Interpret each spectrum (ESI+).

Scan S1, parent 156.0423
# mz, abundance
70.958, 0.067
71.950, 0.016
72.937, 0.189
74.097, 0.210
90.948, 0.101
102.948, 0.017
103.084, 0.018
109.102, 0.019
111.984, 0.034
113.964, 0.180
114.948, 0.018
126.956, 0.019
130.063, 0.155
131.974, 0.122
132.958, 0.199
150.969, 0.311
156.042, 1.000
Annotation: Reads as inorganic or metal-containing ion. A better scan would help confirm this. Estimated probability 0.78. Retention time: 0.1 min.

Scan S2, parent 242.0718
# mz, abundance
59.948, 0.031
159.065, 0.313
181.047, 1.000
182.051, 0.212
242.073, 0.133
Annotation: [M+Na]+ of C9H14O6; probably triacetin, CC(=O)OCC(COC(C)=O)OC(C)=O or a near isomer. The selected precursor is its M+1 isotope peak. Estimated probability 0.76. Retention time: 0.1 min.

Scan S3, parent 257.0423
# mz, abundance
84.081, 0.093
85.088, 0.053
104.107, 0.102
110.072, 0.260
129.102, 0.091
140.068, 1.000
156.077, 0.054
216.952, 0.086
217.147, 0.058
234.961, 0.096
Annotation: Tentative composition C7H14O8P+. This ion alone may not settle the call. Some main peaks are unassigned, so the spectrum may be mixed. Retention time: 0.2 min.

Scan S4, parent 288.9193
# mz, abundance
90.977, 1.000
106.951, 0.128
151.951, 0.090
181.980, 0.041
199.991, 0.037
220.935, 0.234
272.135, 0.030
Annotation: Reads as inorganic or metal-containing ion. Estimated probability 0.80. Retention time: 0.2 min.

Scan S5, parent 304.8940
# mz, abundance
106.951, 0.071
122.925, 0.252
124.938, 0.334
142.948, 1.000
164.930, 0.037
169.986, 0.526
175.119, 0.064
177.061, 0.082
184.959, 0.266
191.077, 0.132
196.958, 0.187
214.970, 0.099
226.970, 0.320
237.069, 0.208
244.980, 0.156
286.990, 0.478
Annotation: Reads as inorganic or metal-containing ion. Estimated probability 0.80. Retention time: 0.2 min.

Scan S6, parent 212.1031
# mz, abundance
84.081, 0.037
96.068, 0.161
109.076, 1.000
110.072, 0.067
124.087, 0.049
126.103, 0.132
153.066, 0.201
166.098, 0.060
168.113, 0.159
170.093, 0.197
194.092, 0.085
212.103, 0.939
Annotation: [M+H]+ of C9H13N3O3, probably N-Acetyl-3-methylhistidine, CC(=O)NC(Cc1cncn1C)C(=O)O. Class: Carboxylic acids and derivatives. Estimated probability 0.71. Retention time: 0.2 min.
Structure candidates for C9H13N3O3 [M+H]+, most likely first: N-Acetyl-3-methylhistidine, CC(=O)NC(Cc1cncn1C)C(=O)O, p=71% | N-Acetyl-1-methyl-histidine, CC(=O)NC(Cc1cn(C)cn1)C(=O)O, p=7% | other, p=22%
Fragment ions: 212.103 C9H14N3O3+ precursor | 194.092 C9H12N3O2+ (loss of H2O) | 170.093 C7H12N3O2+ (loss of C2H2O) | 168.113 C8H14N3O+ (loss of CO2) | 166.098 C8H12N3O+ (loss of CH2O2) | 153.066 C7H9N2O2+ (*C(Cc1cncn1C)C(=O)O) | 126.103 C6H12N3+ (loss of C3H2O3) | 124.087 C6H10N3+ (loss of C3H4O3) | 110.072 C5H8N3+ histidine immonium | 109.076 C6H9N2+

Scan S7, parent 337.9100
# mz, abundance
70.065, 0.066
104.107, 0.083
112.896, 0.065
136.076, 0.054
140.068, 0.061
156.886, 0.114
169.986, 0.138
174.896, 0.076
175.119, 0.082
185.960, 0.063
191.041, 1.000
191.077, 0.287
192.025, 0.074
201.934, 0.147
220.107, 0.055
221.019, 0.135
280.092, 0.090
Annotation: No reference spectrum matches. Formula: undetermined. Fragments with one fitting formula: 136.076 C8H10NO+, 104.107 C5H14NO+, 70.065 C4H8N+. Retention time: 0.2 min.

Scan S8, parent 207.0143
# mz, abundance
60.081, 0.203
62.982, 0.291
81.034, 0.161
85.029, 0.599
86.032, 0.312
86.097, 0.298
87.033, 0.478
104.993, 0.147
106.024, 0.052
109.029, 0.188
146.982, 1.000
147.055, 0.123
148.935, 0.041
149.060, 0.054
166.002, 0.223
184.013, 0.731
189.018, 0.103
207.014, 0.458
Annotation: Tentative composition C5H9KN2NaO3+. This ion alone may not settle the call. Retention time: 0.2 min.

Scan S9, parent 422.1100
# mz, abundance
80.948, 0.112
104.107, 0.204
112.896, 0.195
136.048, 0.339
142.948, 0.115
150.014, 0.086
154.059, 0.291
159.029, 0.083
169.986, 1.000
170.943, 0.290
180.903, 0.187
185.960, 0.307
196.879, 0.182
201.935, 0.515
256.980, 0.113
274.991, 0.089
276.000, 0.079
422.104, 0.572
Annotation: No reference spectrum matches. Formula: undetermined. Fragments with one fitting formula: 159.029 C6H7O5+, 104.107 C5H14NO+. Retention time: 0.2 min.

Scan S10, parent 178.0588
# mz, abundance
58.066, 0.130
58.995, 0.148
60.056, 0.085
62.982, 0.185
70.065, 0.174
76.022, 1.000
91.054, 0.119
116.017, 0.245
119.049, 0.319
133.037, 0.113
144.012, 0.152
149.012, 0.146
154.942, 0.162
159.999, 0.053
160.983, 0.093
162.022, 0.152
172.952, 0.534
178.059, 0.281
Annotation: Tentative composition C6H9N3NaO2+. Some main peaks are unassigned, so the spectrum may be mixed. Retention time: 0.3 min.

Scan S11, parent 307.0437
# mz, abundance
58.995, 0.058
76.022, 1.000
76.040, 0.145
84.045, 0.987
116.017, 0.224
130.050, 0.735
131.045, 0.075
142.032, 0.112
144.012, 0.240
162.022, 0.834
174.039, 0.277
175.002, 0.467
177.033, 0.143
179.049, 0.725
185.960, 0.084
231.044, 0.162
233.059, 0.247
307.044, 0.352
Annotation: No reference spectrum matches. Formula: undetermined. Mass differences fit C5H8O4 to 175.002. Fragments with one fitting formula: 130.050 C5H8NO3+, 84.045 C4H6NO+, 76.040 C2H6NO2+. Retention time: 0.3 min.

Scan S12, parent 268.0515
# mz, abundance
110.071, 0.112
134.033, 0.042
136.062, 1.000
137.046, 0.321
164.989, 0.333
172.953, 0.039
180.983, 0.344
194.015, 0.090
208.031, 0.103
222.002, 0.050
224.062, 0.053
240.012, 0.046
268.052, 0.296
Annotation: The ion is C9H15KN3O2S+. This ion alone may not settle the call. Retention time: 0.3 min.

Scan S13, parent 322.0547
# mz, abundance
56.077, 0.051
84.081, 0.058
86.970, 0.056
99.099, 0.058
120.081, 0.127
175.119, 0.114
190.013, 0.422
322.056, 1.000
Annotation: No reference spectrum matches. Candidate ion formulas, none certain: C15H13FNO4S+ (score 0.30, explains 65%). Mass differences fit C5H8O4 to 190.013. Fragments with one fitting formula: 120.081 C8H10N+, 84.081 C5H10N+. Retention time: 0.3 min.

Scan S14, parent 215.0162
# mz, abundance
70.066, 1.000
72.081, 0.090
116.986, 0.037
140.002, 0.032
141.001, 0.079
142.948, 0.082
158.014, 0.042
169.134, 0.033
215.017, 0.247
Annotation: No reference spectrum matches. Formula: undetermined. Retention time: 0.3 min.

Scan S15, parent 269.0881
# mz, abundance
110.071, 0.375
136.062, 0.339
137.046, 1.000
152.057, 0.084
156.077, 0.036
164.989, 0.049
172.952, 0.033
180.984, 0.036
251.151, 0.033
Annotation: [M+H]+ of C10H12N4O5, probably Inosine, O=c1nc[nH]c2c1ncn2C1OC(CO)C(O)C1O. Class: Purine nucleosides. Estimated probability 0.86. Retention time: 0.3 min.
Structure candidates for C10H12N4O5 [M+H]+, most likely first: Inosine, O=c1nc[nH]c2c1ncn2C1OC(CO)C(O)C1O, p=86% | other, p=14%
Fragment ions: 137.046 C5H5N4O+ (*n1cnc2c(=O)nc[nH]c21) | 110.071 C5H8N3+

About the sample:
Organism: Mus musculus
Instrument: Q Exactive
Extract: methanol-water (1:1)
Method: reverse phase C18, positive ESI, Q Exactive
Project: ABX 3D Mouse Plates 1-16
Tags: 3DMouse
Accession: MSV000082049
